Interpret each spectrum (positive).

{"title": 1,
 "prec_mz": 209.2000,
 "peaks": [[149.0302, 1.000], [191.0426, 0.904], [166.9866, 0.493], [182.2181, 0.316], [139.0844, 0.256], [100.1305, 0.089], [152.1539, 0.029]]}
Tentative composition C13H25N2+. A better scan would help confirm this. Much of the strong signal is not assigned to this ion. RT 29.6 min.

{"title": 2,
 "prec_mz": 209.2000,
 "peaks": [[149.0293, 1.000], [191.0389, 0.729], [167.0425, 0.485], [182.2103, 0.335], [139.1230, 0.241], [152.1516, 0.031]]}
Likely siloxane background ion. A better scan would help confirm this. RT 30.1 min.

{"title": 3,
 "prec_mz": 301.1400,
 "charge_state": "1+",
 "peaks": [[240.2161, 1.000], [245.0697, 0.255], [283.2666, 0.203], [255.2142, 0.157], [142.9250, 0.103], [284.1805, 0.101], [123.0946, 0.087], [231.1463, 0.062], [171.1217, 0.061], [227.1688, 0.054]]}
Ion formula C16H22NaO4+; adduct and structure open. This ion alone may not settle the call. RT 29.7 min.

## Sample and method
Instrument: LTQ Velos ETD
Sample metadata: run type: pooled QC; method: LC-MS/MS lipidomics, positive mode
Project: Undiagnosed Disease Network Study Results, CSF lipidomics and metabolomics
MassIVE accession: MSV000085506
